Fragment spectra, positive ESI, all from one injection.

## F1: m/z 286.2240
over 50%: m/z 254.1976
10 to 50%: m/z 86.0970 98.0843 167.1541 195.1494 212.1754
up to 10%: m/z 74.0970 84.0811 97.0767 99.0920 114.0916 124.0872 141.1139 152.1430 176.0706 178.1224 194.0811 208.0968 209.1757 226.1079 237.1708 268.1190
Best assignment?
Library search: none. No confident formula. Losses from the precursor: CH4O to 254.1976. Low-mass fragments fit 141.1139 C6H13N4+, 124.0872 C6H10N3+, 99.0920 C5H11N2+, 97.0767 C5H9N2+, 86.0970 C5H12N+. Elutes at 2.6 min.

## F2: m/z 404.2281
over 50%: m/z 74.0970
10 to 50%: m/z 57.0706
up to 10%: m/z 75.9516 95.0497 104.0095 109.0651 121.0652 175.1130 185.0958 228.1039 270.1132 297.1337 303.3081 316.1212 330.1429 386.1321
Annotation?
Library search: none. No confident formula. Low-mass fragments fit 74.0970 C4H12N+, 57.0706 C4H9+. Elutes at 3.1 min.

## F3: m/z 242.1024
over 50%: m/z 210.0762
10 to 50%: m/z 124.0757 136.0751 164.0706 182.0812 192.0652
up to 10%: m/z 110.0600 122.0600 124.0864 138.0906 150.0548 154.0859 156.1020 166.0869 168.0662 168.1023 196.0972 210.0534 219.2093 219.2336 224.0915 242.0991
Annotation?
Ion C11H16NO5+, likely [M+H]+ of C11H15NO5; structure open. Estimated probability 0.86. Elutes at 3.1 min.
Peak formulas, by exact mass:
- 110.0600 C6H8NO+
- 122.0600 C7H8NO+
- 124.0757 C7H10NO+
- 150.0548 C8H8NO2+
- 154.0859 C8H12NO2+
- 156.1020 C8H14NO2+
- 164.0706 C9H10NO2+
- 166.0869 C9H12NO2+
- 168.0662 C8H10NO3+
- 168.1023 C9H14NO2+
- 182.0812 C9H12NO3+
- 192.0652 C10H10NO3+
- 196.0972 C10H14NO3+
- 210.0762 C10H12NO4+

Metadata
Instrument: Q Exactive HF
Method: LC-MS/MS positive mode, Q Exactive HF
Run type: blank
Title: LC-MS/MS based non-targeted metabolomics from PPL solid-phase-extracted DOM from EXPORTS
